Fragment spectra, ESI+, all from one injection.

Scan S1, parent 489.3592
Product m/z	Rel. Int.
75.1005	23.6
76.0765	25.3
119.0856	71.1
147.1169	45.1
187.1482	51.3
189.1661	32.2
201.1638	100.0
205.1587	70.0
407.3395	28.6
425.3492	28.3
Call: Likely euscaphic acid, CC1CCC2(C(=O)O)CCC3(C)C(=CCC4C5(C)CC(O)C(O)C(C)(C)C5CCC43C)C2C1(C)O or a close isomer (C30H48O5, [M+H]+). Class: Prenol lipids. Eluted at 4.8 min.
Candidates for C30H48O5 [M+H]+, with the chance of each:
  euscaphic acid, CC1CCC2(C(=O)O)CCC3(C)C(=CCC4C5(C)CC(O)C(O)C(C)(C)C5CCC43C)C2C1(C)O: 47%
  arjunic acid, CC1(C)CCC2(C(=O)O)CCC3(C)C(=CCC4C5(C)CC(O)C(O)C(C)(C)C5CCC43C)C2C1O: 7%
  CC(C(=O)O)C1(O)CCC2C3=CCC4C5(C)CC(O)C(O)C(C)(C)C5CCC4(C)C3(C)CCC21C: 4%
  CC1(C)CCC2(C(=O)O)CCC3(C)C(=CCC4C5(C)CC(O)C(O)C(C)(C)C5CCC43C)C2(O)C1: 4%
  not listed: 38%
Peak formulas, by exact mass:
  m/z 205.1587 C14H21O+
  m/z 201.1638 C15H21+
  m/z 187.1482 C14H19+
  m/z 147.1169 C11H15+
  m/z 119.0856 C9H11+

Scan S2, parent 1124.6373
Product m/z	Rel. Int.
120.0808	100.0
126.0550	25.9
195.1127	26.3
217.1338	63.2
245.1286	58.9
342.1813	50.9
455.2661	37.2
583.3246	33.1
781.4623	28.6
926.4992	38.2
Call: By mass alone: 126.0550 C6H8NO2+, 120.0808 C8H10N+. Often a marker: 120.0808 (phenylalanine immonium); isomers are possible. Eluted at 3.1 min.

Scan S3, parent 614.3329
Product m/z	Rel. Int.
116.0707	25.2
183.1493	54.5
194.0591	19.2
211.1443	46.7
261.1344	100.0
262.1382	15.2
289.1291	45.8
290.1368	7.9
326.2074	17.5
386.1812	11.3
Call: Best ion formula, uncertain: C30H44N7O7+. Eluted at 3.5 min.
Peak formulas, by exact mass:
  m/z 386.1812 C19H24N5O4+
  m/z 290.1368 C12H16N7O2+
  m/z 211.1443 C11H19N2O2+
  m/z 194.0591 C11H6N4+•
  m/z 183.1493 C10H19N2O+
  m/z 116.0707 C5H10NO2+

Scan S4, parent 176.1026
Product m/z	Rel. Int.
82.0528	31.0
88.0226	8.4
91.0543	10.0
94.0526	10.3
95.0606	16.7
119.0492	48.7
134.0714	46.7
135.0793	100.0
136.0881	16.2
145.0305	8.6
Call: Not annotated. Eluted at 6.3 min.

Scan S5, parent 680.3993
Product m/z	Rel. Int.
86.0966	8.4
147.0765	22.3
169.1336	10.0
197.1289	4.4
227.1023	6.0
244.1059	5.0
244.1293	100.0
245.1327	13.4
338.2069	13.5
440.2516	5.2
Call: Likely formula C32H53N7O9 ([M+H]+, ion C32H54N7O9+). Eluted at 2.8 min.
Peak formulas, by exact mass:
  m/z 440.2516 C20H34N5O6+
  m/z 338.2069 C17H28N3O4+
  m/z 244.1293 C10H18N3O4+
  m/z 227.1023 C10H15N2O4+
  m/z 197.1289 C10H17N2O2+
  m/z 169.1336 C9H17N2O+
  m/z 147.0765 C5H11N2O3+
  m/z 86.0966 C5H12N+

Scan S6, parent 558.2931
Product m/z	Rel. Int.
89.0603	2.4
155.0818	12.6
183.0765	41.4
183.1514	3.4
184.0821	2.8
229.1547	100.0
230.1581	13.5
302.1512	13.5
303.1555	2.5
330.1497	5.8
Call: Likely formula C28H39N5O7 ([M+H]+, ion C28H40N5O7+). Eluted at 3.2 min.
Peak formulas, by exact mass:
  m/z 229.1547 C11H21N2O3+
  m/z 183.0765 C8H11N2O3+
  m/z 155.0818 C7H11N2O2+

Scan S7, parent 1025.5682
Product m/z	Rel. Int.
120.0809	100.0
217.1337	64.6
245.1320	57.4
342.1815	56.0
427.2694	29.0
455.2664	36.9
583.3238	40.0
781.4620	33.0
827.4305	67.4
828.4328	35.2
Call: Best ion formula, uncertain: C50H77N10O13+. Eluted at 2.9 min.
Peak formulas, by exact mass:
  m/z 342.1815 C19H24N3O3+
  m/z 217.1337 C13H17N2O+
  m/z 120.0809 C8H10N+

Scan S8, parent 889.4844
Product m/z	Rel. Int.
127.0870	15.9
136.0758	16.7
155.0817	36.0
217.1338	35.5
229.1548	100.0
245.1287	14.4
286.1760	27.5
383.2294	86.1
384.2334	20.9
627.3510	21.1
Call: Tentatively CCC(C)C(NC(=O)C1CCCN1C(=O)CNC(=O)C1CCCN1C(=O)C(Cc1ccccc1)NC(=O)C1CCCN1C(=O)C(Cc1ccc(O)cc1)NC(=O)C(N)C(C)C)C(=O)O or a related isomer (C46H64N8O10, [M+H]+). Class: Carboxylic acids and derivatives. Eluted at 3.1 min.
Candidates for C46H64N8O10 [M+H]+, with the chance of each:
  CCC(C)C(NC(=O)C1CCCN1C(=O)CNC(=O)C1CCCN1C(=O)C(Cc1ccccc1)NC(=O)C1CCCN1C(=O)C(Cc1ccc(O)cc1)NC(=O)C(N)C(C)C)C(=O)O: 37%
  CCC(C)C(NC(=O)C1CCCN1C(=O)CNC(=O)C1CCCN1C(=O)C(Cc1ccccc1)NC(=O)C1CCCN1C(=O)C(NC(=O)C(N)Cc1ccc(O)cc1)C(C)C)C(=O)O (in silico): 3%
  not listed: 60%
Peak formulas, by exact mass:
  m/z 286.1760 C13H24N3O4+
  m/z 245.1287 C14H17N2O2+
  m/z 229.1548 C11H21N2O3+
  m/z 217.1338 C13H17N2O+
  m/z 155.0817 C7H11N2O2+
  m/z 136.0758 C8H10NO+
  m/z 127.0870 C6H11N2O+

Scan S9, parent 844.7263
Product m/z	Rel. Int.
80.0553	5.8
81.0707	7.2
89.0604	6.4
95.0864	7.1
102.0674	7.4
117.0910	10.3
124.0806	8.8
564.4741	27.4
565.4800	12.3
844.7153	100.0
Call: By mass alone: 89.0604 C4H9O2+, 81.0707 C6H9+. Often a marker: 89.0604 (polyethylene glycol unit); isomers are possible. Eluted at 6.9 min.

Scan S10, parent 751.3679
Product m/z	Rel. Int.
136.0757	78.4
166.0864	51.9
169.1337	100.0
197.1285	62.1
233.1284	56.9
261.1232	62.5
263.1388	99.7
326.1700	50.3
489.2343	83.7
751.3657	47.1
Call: Likely CC(C)C(NC(=O)C1CCCN1C(=O)C(N)Cc1ccc(O)cc1)C(=O)NC(CCC(=O)O)C(=O)N1CCCC1C(=O)NC(Cc1ccccc1)C(=O)O or a close isomer (C38H50N6O10, [M+H]+). Class: Carboxylic acids and derivatives. Eluted at 2.7 min.
Candidates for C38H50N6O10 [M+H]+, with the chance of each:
  CC(C)C(NC(=O)C1CCCN1C(=O)C(N)Cc1ccc(O)cc1)C(=O)NC(CCC(=O)O)C(=O)N1CCCC1C(=O)NC(Cc1ccccc1)C(=O)O: 79%
  not listed: 21%
Peak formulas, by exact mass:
  m/z 751.3657 C38H51N6O10+ precursor
  m/z 489.2343 C24H33N4O7+
  m/z 263.1388 C14H19N2O3+
  m/z 261.1232 C14H17N2O3+
  m/z 233.1284 C13H17N2O2+
  m/z 197.1285 C10H17N2O2+
  m/z 169.1337 C9H17N2O+
  m/z 166.0864 C9H12NO2+
  m/z 136.0757 C8H10NO+

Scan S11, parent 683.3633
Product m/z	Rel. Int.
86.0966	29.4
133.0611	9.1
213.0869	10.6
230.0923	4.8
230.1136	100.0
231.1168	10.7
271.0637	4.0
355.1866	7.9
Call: Best ion formula, uncertain: C31H51N6O11+. Eluted at 3.4 min.
Peak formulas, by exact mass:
  m/z 230.1136 C9H16N3O4+
  m/z 230.0923 C12H12N3O2+
  m/z 213.0869 C9H13N2O4+
  m/z 133.0611 C4H9N2O3+
  m/z 86.0966 C5H12N+

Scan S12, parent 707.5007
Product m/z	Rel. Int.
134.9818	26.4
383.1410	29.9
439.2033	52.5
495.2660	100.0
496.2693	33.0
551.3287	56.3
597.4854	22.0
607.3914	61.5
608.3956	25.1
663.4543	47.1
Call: Unknown. Eluted at 6.0 min.

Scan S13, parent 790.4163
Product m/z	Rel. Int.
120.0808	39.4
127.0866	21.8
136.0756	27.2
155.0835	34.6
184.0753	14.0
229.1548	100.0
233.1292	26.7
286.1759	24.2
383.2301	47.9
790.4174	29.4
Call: Likely CCC(C)C(NC(=O)C1CCCN1C(=O)CNC(=O)C1CCCN1C(=O)C(Cc1ccccc1)NC(=O)C1CCCN1C(=O)C(N)Cc1ccc(O)cc1)C(=O)O or a close isomer (C41H55N7O9, [M+H]+). Eluted at 3.0 min.
Candidates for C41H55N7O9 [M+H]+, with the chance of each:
  CCC(C)C(NC(=O)C1CCCN1C(=O)CNC(=O)C1CCCN1C(=O)C(Cc1ccccc1)NC(=O)C1CCCN1C(=O)C(N)Cc1ccc(O)cc1)C(=O)O: 76%
  not listed: 24%
Peak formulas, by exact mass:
  m/z 790.4174 C41H56N7O9+ precursor
  m/z 383.2301 C18H31N4O5+
  m/z 286.1759 C13H24N3O4+
  m/z 233.1292 C13H17N2O2+
  m/z 229.1548 C11H21N2O3+
  m/z 184.0753 C12H10NO+
  m/z 136.0756 C8H10NO+
  m/z 127.0866 C6H11N2O+
  m/z 120.0808 C8H10N+

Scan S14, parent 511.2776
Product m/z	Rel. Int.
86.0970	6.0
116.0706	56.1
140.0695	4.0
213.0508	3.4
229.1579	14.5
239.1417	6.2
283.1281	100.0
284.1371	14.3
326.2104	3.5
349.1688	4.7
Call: Best ion formula, uncertain: C24H39N4O8+. Eluted at 3.1 min.
Peak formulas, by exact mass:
  m/z 284.1371 C13H20N2O5+•
  m/z 283.1281 C13H19N2O5+
  m/z 229.1579 C16H21O+
  m/z 116.0706 C5H10NO2+
  m/z 86.0970 C5H12N+

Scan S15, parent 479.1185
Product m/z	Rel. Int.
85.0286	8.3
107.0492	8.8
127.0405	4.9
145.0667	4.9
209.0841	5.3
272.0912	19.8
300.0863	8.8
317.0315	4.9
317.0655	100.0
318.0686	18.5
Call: Best ion formula, uncertain: C22H23O12+. Another ion of the same compound would help confirm this. Eluted at 2.8 min.
Peak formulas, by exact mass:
  m/z 317.0655 C16H13O7+ (loss of C6H10O5)
  m/z 107.0492 C7H7O+
  m/z 85.0286 C4H5O2+

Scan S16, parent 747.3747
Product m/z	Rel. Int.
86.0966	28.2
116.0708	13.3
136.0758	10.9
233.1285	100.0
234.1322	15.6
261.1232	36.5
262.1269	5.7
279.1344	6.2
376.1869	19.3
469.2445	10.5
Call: Likely formula C39H50N6O9 ([M+H]+, ion C39H51N6O9+). Eluted at 3.3 min.
Peak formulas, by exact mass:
  m/z 376.1869 C19H26N3O5+
  m/z 261.1232 C14H17N2O3+
  m/z 233.1285 C13H17N2O2+
  m/z 136.0758 C8H10NO+
  m/z 116.0708 C5H10NO2+
  m/z 86.0966 C5H12N+

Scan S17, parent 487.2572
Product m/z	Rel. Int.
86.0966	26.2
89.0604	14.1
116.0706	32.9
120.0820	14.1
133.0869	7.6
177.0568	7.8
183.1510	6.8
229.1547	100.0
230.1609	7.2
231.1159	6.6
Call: By mass alone: 116.0706 C5H10NO2+, 89.0604 C4H9O2+, 86.0966 C5H12N+. Often a marker: 86.0966 (leucine or isoleucine immonium); isomers are possible. Eluted at 3.1 min.

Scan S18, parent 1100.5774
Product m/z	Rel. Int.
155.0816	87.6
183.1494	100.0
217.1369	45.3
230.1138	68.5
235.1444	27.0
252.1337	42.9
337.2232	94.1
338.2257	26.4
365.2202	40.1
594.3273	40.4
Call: Tentatively CCC(C)C(NC(=O)C1CCCN1C(=O)CNC(=O)C1CCCN1C(=O)C(Cc1ccccc1)NC(=O)C1CCCN1C(=O)C(Cc1ccc(O)cc1)NC(=O)C(N)C(C)C)C(=O)N1CCCC1C(=O)NC(CC(N)=O)C(=O)O or a related isomer (C55H77N11O13, [M+H]+). Class: Carboxylic acids and derivatives. Eluted at 2.9 min.
Candidates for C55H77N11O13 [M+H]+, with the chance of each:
  CCC(C)C(NC(=O)C1CCCN1C(=O)CNC(=O)C1CCCN1C(=O)C(Cc1ccccc1)NC(=O)C1CCCN1C(=O)C(Cc1ccc(O)cc1)NC(=O)C(N)C(C)C)C(=O)N1CCCC1C(=O)NC(CC(N)=O)C(=O)O: 20%
  not listed: 80%
Peak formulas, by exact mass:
  m/z 252.1337 C12H18N3O3+
  m/z 235.1444 C13H19N2O2+
  m/z 230.1138 C9H16N3O4+
  m/z 183.1494 C10H19N2O+
  m/z 155.0816 C7H11N2O2+

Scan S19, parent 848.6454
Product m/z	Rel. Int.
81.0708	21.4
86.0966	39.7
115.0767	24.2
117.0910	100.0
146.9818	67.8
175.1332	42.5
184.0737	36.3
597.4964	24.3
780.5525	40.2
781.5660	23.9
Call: By mass alone: 86.0966 C5H12N+. Eluted at 5.2 min.

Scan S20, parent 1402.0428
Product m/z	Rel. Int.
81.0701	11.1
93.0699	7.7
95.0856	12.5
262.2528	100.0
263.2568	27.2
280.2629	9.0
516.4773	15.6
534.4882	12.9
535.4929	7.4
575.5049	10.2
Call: By mass alone: 95.0856 C7H11+, 93.0699 C7H9+, 81.0701 C6H9+. Eluted at 6.3 min.

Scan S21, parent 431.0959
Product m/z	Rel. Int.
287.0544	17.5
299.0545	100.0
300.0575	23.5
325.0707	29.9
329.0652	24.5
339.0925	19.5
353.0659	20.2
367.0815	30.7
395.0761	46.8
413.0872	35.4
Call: Likely formula C21H18O10 ([M+H]+, ion C21H19O10+). Class: Flavonoids. Eluted at 2.9 min.
Candidates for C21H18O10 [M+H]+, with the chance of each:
  Derhamnosylmaysin, CC1OC(c2c(O)cc3oc(-c4ccc(O)c(O)c4)cc(=O)c3c2O)C(O)C(O)C1=O: 12%
  not listed: 88%
Peak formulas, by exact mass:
  m/z 413.0872 C21H17O9+ (loss of H2O)
  m/z 395.0761 C21H15O8+ (loss of 2 H2O)
  m/z 367.0815 C20H15O7+ (loss of CH2O2 + H2O)
  m/z 353.0659 C19H13O7+ (loss of C2H6O3)
  m/z 329.0652 C17H13O7+ (loss of C4H6O3)
  m/z 325.0707 C18H13O6+ (loss of C3H6O4)
  m/z 299.0545 C16H11O6+ (loss of C5H8O4)
  m/z 287.0544 C15H11O6+ (loss of C6H8O4)

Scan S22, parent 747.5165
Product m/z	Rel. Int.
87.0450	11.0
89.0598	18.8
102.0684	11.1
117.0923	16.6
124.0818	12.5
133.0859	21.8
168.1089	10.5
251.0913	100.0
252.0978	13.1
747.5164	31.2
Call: By mass alone: 89.0598 C4H9O2+. Often a marker: 89.0598 (polyethylene glycol unit); isomers are possible. Eluted at 6.7 min.

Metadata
Sample origin: Zea mays
Instrument: Q-Exactive
Preparation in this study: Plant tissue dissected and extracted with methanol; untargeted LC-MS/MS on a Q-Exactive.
Extract: methanol
Material: corn plant tissue
Treatment: untreated control
Project: Corn-Bacillus Interaction V
Keywords: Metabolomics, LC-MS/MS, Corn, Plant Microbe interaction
